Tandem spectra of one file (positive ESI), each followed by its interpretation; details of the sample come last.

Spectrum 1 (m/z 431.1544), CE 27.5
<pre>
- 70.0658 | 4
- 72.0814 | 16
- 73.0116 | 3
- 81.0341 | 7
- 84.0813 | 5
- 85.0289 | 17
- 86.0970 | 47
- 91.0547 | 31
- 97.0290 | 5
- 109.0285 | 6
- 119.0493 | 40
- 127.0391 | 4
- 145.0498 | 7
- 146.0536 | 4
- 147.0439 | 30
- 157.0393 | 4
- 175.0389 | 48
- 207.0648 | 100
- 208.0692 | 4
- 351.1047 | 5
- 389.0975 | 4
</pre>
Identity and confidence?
By mass alone: 145.0498 C6H9O4+, 109.0285 C6H5O2+, 91.0547 C7H7+, 86.0970 C5H12N+, 85.0289 C4H5O2+, 84.0813 C5H10N+, 81.0341 C5H5O+, 72.0814 C4H10N+. Possible markers: 91.0547 (benzyl or tropylium), 86.0970 (leucine or isoleucine immonium). No confident formula. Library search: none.

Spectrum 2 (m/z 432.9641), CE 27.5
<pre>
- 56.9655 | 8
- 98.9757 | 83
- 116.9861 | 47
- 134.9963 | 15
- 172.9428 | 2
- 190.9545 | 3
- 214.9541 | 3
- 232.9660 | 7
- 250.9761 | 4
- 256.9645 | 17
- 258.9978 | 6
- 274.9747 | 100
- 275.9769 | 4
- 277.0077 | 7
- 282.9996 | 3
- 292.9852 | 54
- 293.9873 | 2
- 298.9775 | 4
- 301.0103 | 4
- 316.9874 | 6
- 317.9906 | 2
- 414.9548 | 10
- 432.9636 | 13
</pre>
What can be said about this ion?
Reads as inorganic or metal-containing ion. Confidence 0.80.

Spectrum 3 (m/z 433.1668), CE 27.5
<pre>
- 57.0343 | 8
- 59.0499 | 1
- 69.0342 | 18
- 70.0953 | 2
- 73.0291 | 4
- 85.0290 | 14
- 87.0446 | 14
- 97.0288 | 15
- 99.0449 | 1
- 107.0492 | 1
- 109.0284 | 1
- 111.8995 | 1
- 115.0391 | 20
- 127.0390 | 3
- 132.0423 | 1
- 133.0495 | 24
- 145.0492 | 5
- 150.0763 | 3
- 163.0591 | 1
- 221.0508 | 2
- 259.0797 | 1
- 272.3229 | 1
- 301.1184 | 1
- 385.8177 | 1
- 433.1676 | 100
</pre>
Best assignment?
By mass alone: 150.0763 C5H12NO4+, 127.0390 C6H7O3+, 115.0391 C5H7O3+, 109.0284 C6H5O2+, 97.0288 C5H5O2+, 87.0446 C4H7O2+, 85.0290 C4H5O2+, 73.0291 C3H5O2+, 69.0342 C4H5O+, 57.0343 C3H5O+. No confident formula. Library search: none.

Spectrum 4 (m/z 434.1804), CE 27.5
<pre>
- 69.0341 | 5 C4H5O+
- 81.0341 | 2
- 85.0289 | 8 C4H5O2+
- 97.0289 | 3
- 107.0493 | 100 C7H7O+
- 108.0525 | 2
- 115.0544 | 6 C9H7+
- 121.0647 | 2
- 123.0441 | 11 C7H7O2+
- 133.0648 | 2
- 143.0490 | 12 C10H7O+
- 145.0645 | 9 C10H9O+
- 149.0596 | 3
- 161.0595 | 27 C10H9O2+
- 190.0857 | 4 C11H12NO2+
- 209.0959 | 2
- 237.0906 | 5 C16H13O2+
- 255.1011 | 42 C16H15O3+
- 256.1048 | 3
- 272.1277 | 26 C16H18NO3+
- 434.1804 | 55 precursor
</pre>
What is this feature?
Tentatively OCC1OC(Oc2ccc(CC3NCCc4cc(O)c(O)cc43)cc2)C(O)C(O)C1O or a related isomer (C22H27NO8, [M+H]+). Likely class: Isoquinolines and derivatives. Confidence 0.52.
Candidates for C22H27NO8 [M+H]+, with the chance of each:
- 0.52 OCC1OC(Oc2ccc(CC3NCCc4cc(O)c(O)cc43)cc2)C(O)C(O)C1O
- 0.48 not listed

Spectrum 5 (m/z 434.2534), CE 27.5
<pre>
- 55.0550 | 1 C4H7+
- 58.0660 | 3 C3H8N+
- 69.0343 | 1 C4H5O+
- 70.0658 | 1 C4H8N+
- 72.0813 | 1 C4H10N+
- 79.0548 | 1 C6H7+
- 82.0657 | 1 C5H8N+
- 85.0289 | 2 C4H5O2+
- 91.0546 | 2 C7H7+
- 96.0811 | 3 C6H10N+
- 105.0702 | 1 C8H9+
- 107.0494 | 24 C7H7O+
- 113.0599 | 6 C6H9O2+
- 114.0916 | 11 C6H12NO+
- 115.0544 | 2 C9H7+
- 117.0703 | 1 C9H9+
- 122.0965 | 2 C8H12N+
- 123.0438 | 3 C7H7O2+
- 129.0701 | 1 C10H9+
- 143.0490 | 2 C10H7O+
- 145.0645 | 2 C10H9O+
- 155.0855 | 1 C12H11+
- 161.0596 | 6 C10H9O2+
- 164.0708 | 1 C9H10NO2+
- 190.0862 | 3 C11H12NO2+
- 209.0959 | 1 C15H13O+
- 255.1012 | 10
- 272.1276 | 6 C16H18NO3+
- 312.1949 | 2 C20H26NO2+
- 330.2062 | 4 C20H28NO3+
- 338.2122 | 1 C22H28NO2+ (loss of C2H8O4)
- 356.2216 | 4 C22H30NO3+ (loss of C2H6O3)
- 373.1457 | 2
- 374.2324 | 10 C22H32NO4+ (loss of C2H4O2)
- 392.2428 | 3 C22H34NO5+ (loss of C2H2O)
- 434.2532 | 100 precursor
</pre>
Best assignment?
Tentative composition C24H36NO6+. Confidence 0.86.

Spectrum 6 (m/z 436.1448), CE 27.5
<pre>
- 57.0343 | 24 C3H5O+
- 58.0659 | 89
- 69.0341 | 78 C4H5O+
- 70.0659 | 12
- 72.0814 | 22
- 73.0291 | 22 C3H5O2+
- 81.0339 | 11 C5H5O+
- 84.0812 | 11
- 85.0289 | 95 C4H5O2+
- 87.0444 | 42 C4H7O2+
- 95.0492 | 9 C6H7O+
- 97.0287 | 99 C5H5O2+
- 98.0969 | 18
- 105.0701 | 12 C8H9+
- 107.0491 | 30 C7H7O+
- 109.0284 | 11 C6H5O2+
- 111.0443 | 11 C6H7O2+
- 115.0391 | 65 C5H7O3+
- 117.0699 | 14 C9H9+
- 127.0389 | 15 C6H7O3+
- 133.0498 | 43 C5H9O4+
- 137.0228 | 9 C7H5O3+
- 145.0495 | 26 C6H9O4+
- 150.0761 | 25 C5H12NO4+
- 155.0338 | 24 C7H7O4+
- 157.0493 | 10 C7H9O4+
- 211.0598 | 12 C10H11O5+
- 229.0700 | 10 C10H13O6+
- 247.0805 | 14 C10H15O7+
- 358.2376 | 11
- 376.2470 | 24
- 400.2496 | 11
- 404.2040 | 18
- 404.2474 | 15
- 418.2597 | 100
- 436.1429 | 11 precursor
</pre>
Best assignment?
Tentative composition C17H26NO12+. Confidence 0.63.

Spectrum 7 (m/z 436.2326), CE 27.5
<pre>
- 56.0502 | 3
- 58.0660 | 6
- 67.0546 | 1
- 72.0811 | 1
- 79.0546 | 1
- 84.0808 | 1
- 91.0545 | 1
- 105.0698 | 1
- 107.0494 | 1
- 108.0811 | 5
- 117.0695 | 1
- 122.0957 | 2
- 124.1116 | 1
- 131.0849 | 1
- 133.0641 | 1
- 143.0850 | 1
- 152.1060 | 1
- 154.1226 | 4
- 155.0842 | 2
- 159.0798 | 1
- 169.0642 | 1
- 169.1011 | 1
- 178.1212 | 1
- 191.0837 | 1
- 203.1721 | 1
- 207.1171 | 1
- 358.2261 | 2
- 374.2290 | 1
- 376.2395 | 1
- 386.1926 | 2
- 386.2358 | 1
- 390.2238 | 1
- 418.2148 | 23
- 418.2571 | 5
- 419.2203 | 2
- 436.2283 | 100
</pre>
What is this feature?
By mass alone: 154.1226 C9H16NO+, 143.0850 C11H11+, 124.1116 C8H14N+, 108.0811 C7H10N+, 105.0698 C8H9+, 79.0546 C6H7+, 72.0811 C4H10N+, 56.0502 C3H6N+. No confident formula. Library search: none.

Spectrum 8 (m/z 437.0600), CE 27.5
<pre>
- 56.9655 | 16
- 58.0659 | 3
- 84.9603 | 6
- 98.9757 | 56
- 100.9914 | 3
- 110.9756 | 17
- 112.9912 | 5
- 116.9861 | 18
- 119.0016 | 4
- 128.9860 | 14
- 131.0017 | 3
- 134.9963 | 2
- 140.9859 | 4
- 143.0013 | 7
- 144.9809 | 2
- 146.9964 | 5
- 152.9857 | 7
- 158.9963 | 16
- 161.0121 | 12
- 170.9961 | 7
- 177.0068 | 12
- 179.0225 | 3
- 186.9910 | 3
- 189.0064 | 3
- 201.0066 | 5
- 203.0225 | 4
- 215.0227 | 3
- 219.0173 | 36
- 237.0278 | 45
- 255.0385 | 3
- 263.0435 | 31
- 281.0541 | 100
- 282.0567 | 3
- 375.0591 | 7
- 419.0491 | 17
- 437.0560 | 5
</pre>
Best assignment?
Probably not a sample metabolite as such: calcium adduct ion, CaC12H19N3O12+. Confidence 0.63.

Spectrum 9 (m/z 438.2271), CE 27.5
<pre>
- 58.0660 | 7 C3H8N+
- 69.0706 | 9 C5H9+
- 70.9349 | 2
- 72.0815 | 4 C4H10N+
- 81.0704 | 4 C6H9+
- 108.0810 | 3
- 117.0700 | 2
- 154.1223 | 5 C9H16NO+
- 155.0855 | 2
- 207.0801 | 3
- 219.0810 | 5 C16H11O+
- 220.0879 | 4
- 233.0963 | 5 C17H13O+
- 235.0756 | 9 C16H11O2+
- 236.0826 | 6
- 247.0756 | 10 C17H11O2+
- 251.1073 | 7 C17H15O2+
- 262.0988 | 24 C18H14O2+•
- 263.0702 | 12 C17H11O3+
- 263.1004 | 4
- 278.0931 | 21 C18H14O3+•
- 278.1171 | 2
- 279.1010 | 18 C18H15O3+
- 281.1167 | 4 C18H17O3+
- 293.1168 | 100 C19H17O3+
- 294.1243 | 35 C19H18O3+•
- 295.0961 | 15 C18H15O4+
- 310.1177 | 7
- 310.1468 | 31
- 325.1430 | 15 C20H21O4+
- 356.2218 | 3
- 361.1792 | 4
- 388.2476 | 6
- 406.1996 | 5
- 406.2577 | 5
- 420.2732 | 9
</pre>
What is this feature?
Tentative composition C26H32NO5+. Confidence 0.82.

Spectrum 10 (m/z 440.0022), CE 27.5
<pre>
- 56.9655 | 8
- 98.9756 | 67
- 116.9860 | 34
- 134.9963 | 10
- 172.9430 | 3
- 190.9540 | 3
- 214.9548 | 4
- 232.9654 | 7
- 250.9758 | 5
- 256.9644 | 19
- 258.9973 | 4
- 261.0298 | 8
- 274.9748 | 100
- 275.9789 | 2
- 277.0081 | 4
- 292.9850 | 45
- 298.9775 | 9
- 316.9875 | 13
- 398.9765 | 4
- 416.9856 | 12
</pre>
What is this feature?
Reads as inorganic or metal-containing ion. Confidence 0.80.

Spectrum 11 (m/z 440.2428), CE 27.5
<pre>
- 71.0862 | 15 C5H11+
- 99.0808 | 11 C6H11O+
- 191.0858 | 2
- 207.0806 | 3
- 219.0804 | 5 C16H11O+
- 220.0877 | 3
- 235.0752 | 9 C16H11O2+
- 236.0830 | 7
- 239.1069 | 2
- 247.0753 | 12
- 247.0980 | 3
- 248.0811 | 2
- 249.0905 | 3
- 250.0984 | 2
- 251.1066 | 12 C17H15O2+
- 262.0989 | 25 C18H14O2+•
- 263.0703 | 10
- 263.0984 | 3
- 264.0751 | 3
- 267.1015 | 4 C17H15O3+
- 278.0933 | 22 C18H14O3+•
- 278.1213 | 2
- 279.1007 | 24 C18H15O3+
- 281.1162 | 4
- 293.1166 | 100 C19H17O3+
- 294.1240 | 44
- 295.0959 | 16 C18H15O4+
- 295.1263 | 3
- 310.1171 | 12
- 310.1479 | 31
- 325.1429 | 25 C20H21O4+
- 408.2166 | 4
</pre>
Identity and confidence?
Tentative composition C26H34NO5+. Confidence 0.82.

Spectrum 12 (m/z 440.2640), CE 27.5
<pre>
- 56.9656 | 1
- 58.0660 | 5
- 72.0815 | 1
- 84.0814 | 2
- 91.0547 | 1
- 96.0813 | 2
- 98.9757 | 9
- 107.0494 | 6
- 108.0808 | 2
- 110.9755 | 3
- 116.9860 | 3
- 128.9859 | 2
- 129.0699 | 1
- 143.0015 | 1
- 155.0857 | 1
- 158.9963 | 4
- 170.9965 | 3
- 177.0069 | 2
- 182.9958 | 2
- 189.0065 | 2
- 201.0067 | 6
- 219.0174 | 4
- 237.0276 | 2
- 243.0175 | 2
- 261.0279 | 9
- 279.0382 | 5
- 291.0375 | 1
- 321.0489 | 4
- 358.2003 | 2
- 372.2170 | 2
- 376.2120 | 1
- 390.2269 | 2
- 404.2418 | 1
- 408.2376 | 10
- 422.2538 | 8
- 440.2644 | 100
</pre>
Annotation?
Tentative composition C23H38NO7+.

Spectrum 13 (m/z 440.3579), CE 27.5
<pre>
- 55.0551 | 2
- 57.0707 | 31 C4H9+
- 71.0863 | 27 C5H11+
- 73.0656 | 6 C4H9O+
- 83.0861 | 5 C6H11+
- 85.1018 | 23 C6H13+
- 89.0602 | 100 C4H9O2+
- 99.1174 | 3
- 107.0709 | 3
- 117.0915 | 3
- 133.0859 | 45 C6H13O3+
- 141.1638 | 4 C10H21+
- 177.1122 | 18 C8H17O4+
- 185.1899 | 5 C12H25O+
- 195.1224 | 2
- 229.2161 | 8 C14H29O2+
- 239.1490 | 2
- 273.2429 | 3
- 283.1750 | 12 C12H27O7+
- 423.3313 | 17 C22H47O7+ (loss of NH3)
</pre>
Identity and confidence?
Tentatively CCCCCCCCCCOCCOCCOCCOCCOCCOCCO or a related isomer (C22H46O7, [M+NH4]+). Likely class: Organooxygen compounds. Confidence 0.64.
Candidates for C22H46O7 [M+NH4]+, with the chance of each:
- 0.64 CCCCCCCCCCOCCOCCOCCOCCOCCOCCO
- 0.06 CC(C)CCCCCCCOCCOCCOCCOCCOCCOCCO
- 0.30 not listed

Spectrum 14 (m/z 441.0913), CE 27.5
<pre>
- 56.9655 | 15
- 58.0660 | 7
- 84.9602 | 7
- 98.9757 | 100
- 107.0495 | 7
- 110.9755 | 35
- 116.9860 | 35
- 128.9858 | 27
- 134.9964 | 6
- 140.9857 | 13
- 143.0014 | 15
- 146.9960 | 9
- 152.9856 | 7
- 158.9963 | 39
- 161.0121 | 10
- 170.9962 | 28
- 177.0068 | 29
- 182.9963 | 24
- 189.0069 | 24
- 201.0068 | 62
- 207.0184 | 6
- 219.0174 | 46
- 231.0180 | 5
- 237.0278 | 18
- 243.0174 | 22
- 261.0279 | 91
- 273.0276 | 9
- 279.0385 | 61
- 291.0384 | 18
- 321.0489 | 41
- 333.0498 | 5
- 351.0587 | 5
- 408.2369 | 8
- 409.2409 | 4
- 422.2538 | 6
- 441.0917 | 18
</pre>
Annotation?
Reads as metal adduct ion. Confidence 0.61.

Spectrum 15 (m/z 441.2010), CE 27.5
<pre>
- 79.0548 | 1
- 81.0704 | 1
- 323.1461 | 1
- 405.2243 | 38 C21H34NaO6+ (loss of HCl)
- 406.2289 | 2
- 441.2009 | 100 precursor
</pre>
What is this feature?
Ion C21H35ClNaO6+, likely [M+Na]+ of C21H35ClO6; structure open. Confidence 0.84.

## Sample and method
Species named by the depositors: Aconitum carmichaelii
MS platform: Q Exactive
Project: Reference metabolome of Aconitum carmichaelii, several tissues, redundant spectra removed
